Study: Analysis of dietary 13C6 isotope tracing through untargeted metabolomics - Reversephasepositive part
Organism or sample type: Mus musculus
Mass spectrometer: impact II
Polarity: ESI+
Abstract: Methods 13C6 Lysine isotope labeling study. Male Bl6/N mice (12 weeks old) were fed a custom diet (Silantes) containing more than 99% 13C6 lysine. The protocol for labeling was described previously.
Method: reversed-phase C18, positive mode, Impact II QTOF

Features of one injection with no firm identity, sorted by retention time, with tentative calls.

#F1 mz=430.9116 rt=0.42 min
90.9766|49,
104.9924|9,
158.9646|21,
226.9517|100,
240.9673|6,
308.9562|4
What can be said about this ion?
Likely inorganic or metal-containing ion.

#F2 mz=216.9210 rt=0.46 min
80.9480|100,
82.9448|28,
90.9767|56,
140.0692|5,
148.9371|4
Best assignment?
Probably not a sample metabolite as such: salt cluster ion, C2O2ClF3Na3+.

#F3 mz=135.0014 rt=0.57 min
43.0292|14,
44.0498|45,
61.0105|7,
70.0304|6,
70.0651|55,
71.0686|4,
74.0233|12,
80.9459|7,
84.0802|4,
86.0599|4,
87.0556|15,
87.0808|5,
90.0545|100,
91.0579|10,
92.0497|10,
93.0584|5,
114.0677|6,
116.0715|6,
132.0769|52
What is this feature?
No formula scored well. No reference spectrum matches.

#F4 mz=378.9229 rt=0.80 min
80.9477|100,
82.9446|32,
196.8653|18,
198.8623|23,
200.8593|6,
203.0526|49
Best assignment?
Likely inorganic or metal-containing ion.

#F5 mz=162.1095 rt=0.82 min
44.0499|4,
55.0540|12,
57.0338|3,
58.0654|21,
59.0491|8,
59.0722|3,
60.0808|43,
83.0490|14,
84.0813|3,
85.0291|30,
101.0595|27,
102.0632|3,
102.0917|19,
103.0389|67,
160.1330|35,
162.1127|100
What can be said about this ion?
No formula scored well. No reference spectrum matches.

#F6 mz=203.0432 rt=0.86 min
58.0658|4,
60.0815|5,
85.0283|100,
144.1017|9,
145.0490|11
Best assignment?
Fragments with one fitting formula: 85.0283 C4H5O2+. No formula scored well. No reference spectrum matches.

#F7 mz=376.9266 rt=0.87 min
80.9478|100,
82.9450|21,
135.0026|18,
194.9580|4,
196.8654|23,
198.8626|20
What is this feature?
Likely inorganic or metal-containing ion.

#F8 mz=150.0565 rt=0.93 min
56.0496|31 <C3H6N+ (loss of C2H6O2S)>,
56.9645|5,
61.0105|17 <C2H5S+ (loss of C3H7NO2)>,
84.0444|100 <C4H6NO+ (loss of CH6OS)>,
84.0811|14 <C5H10N+ (loss of H2O2S)>,
85.0293|8 <C4H5O2+ (loss of CH7NS)>,
85.0476|7,
87.0271|6 <C4H7S+ (loss of CH5NO2)>,
102.0534|12,
104.0532|13 <C4H10NS+ (loss of CH2O2)>,
130.0501|28
Best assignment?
Best ion formula, uncertain: C5H12NO2S+.

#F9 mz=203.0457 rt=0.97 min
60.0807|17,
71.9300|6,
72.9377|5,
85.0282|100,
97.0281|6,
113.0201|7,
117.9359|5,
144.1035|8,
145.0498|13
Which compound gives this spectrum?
Fragments with one fitting formula: 85.0282 C4H5O2+. No formula scored well. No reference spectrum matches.

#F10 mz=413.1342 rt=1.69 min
73.0117|5,
90.0373|9 <C3H8NS+>,
137.0853|9,
163.0863|8 <C9H11N2O+>,
180.0488|6,
237.1053|100 <C12H17N2OS+>,
238.1090|22,
413.1381|67 <C18H25N2O7S+ (precursor)>
Which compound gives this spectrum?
C18H25N2O7S+; most likely C18H24N2O7S as [M+H]+. No structure assigned. Class: Organooxygen compounds.
Structure candidates for C18H24N2O7S [M+H]+, most likely first: Cc1cc(OC2OC(C(=O)O)C(O)C(O)C2O)cc(C)c1NC1=NCCCS1 (0.28); Cc1ccc(OC2OC(C(=O)O)C(O)C(O)C2O)c(C)c1NC1=NCCCS1 (0.26); something else (0.46)

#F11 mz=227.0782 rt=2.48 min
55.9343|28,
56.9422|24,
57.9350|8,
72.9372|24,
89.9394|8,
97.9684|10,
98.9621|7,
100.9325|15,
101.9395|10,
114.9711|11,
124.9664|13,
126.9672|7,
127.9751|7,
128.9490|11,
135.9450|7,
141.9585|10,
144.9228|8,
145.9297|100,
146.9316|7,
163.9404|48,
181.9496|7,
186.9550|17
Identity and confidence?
Probably not a sample metabolite as such: iron adduct ion, FeC4H19N4O3+.

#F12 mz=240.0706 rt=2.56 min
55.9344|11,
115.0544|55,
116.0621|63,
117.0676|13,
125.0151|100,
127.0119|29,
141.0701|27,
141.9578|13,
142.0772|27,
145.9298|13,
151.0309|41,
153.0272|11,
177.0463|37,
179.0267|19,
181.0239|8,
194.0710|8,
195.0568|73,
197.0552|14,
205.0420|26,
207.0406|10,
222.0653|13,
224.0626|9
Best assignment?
Fragments with one fitting formula: 115.0544 C9H7+. No formula scored well. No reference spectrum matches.

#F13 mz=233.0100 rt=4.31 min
59.0130|4 <C2H3O2+>,
65.0387|18 <C5H5+>,
81.0691|6 <C6H9+>,
91.0529|5,
93.0325|10 <C6H5O+>,
94.0413|14 <C6H6O+•>,
109.0650|26 <C7H9O+>,
121.0284|76 <C7H5O2+>,
122.0317|5,
153.0544|100 <C8H9O3+ (loss of SO3)>,
154.0582|8,
233.0111|5 <C8H9O6S+ (precursor)>
Identity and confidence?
C8H9O6S+; most likely C8H8O6S as [M+H]+. No structure assigned.

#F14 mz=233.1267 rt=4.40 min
65.0389|7 <C5H5+>,
91.0542|7 <C7H7+>,
93.0338|4 <C6H5O+>,
96.9612|5,
103.0545|8 <C8H7+>,
109.0646|16 <C7H9O+>,
118.0640|5,
121.0284|40 <C7H5O2+>,
128.0619|6,
129.0699|7 <C10H9+>,
130.0652|100 <C9H8N+>,
131.0685|8,
145.9279|6,
153.0544|53,
154.0580|7,
156.0811|40 <C11H10N+ (loss of C2H7NO2)>,
173.0840|5,
174.0907|21 <C11H12NO+ (loss of C2H5NO)>
Best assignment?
Best ion formula, uncertain: C13H17N2O2+.

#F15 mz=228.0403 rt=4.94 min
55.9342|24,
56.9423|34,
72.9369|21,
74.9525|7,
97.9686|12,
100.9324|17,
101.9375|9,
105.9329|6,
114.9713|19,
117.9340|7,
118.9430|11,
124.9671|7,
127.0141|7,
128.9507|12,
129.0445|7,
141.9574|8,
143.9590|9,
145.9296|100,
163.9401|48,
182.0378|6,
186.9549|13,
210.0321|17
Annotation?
Likely inorganic or metal-containing ion.

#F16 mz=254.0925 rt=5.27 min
67.0542|4 <C5H7+>,
115.0543|6 <C9H7+>,
116.0616|7,
125.0151|100 <C7H6Cl+>,
126.0182|8,
127.0122|28,
128.0617|7,
129.0697|5 <C10H9+>,
163.0307|6 <C10H8Cl+ (loss of C3H9NO2)>,
165.0101|4 <C9H6ClO+ (loss of C4H11NO)>,
179.0619|51 <C11H12Cl+ (loss of C2H5NO2)>,
180.0646|7,
181.0590|13,
189.0466|6 <C12H10Cl+ (loss of CH7NO2)>,
200.1066|6 <C13H14NO+ (loss of H3ClO)>,
207.0568|84 <C12H12ClO+ (loss of CH5NO)>,
208.0609|11,
208.0890|5 <C12H15ClN+ (loss of CH2O2)>,
209.0538|23,
236.0830|16 <C13H15ClNO+ (loss of H2O)>,
238.0805|4,
254.0937|11 <C13H17ClNO2+ (precursor)>
Annotation?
Tentatively 2-(2-chlorophenyl)-2-[hydroxy(methyl)amino]cyclohexan-1-one, CN(O)C1(c2ccccc2Cl)CCCCC1=O (C13H16ClNO2, [M+H]+). Class: Benzene and substituted derivatives.
Structure candidates for C13H16ClNO2 [M+H]+, most likely first: 2-(2-chlorophenyl)-2-[hydroxy(methyl)amino]cyclohexan-1-one, CN(O)C1(c2ccccc2Cl)CCCCC1=O (0.53); Cyclohexanone, 2-(2-chlorophenyl)-6-hydroxy-2-(methylamino), CNC1(c2ccccc2Cl)CCCC(O)C1=O (0.14); something else (0.33)

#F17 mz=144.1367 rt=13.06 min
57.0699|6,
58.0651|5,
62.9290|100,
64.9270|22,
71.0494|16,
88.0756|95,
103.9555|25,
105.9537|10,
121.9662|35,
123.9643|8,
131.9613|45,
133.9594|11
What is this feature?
C8H18NO+; most likely C8H17NO as [M+H]+. No structure assigned. Some main peaks are unassigned, so the spectrum may be mixed.

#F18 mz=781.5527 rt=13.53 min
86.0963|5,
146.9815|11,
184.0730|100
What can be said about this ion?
Probably PC 36:5, C44H78NO8P, as [M+H]+. What was isolated is the M+1 isotope of that ion.

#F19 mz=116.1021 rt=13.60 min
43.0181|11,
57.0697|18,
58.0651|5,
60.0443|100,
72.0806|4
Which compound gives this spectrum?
No formula scored well. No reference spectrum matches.

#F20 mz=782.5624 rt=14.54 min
86.0962|5 <C5H12N+>,
146.9813|12,
184.0729|100 <C5H15NO4P+>,
185.0757|4,
780.5493|8,
782.5677|14 <C44H81NO8P+ (precursor)>
Which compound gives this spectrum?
Best ion formula, uncertain: C44H81NO8P+. Class: Glycerophospholipids.

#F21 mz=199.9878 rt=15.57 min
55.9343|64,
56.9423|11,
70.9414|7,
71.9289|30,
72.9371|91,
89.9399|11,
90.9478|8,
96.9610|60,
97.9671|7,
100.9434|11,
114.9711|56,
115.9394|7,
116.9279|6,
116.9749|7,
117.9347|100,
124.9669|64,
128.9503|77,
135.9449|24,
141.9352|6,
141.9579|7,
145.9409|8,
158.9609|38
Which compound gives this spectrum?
Likely inorganic or metal-containing ion.

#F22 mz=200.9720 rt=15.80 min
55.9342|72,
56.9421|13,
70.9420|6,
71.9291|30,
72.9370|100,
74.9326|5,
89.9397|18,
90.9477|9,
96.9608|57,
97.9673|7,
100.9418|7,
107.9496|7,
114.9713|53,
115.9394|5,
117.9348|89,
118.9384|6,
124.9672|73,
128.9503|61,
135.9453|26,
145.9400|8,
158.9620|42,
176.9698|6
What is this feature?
Likely inorganic or metal-containing ion.
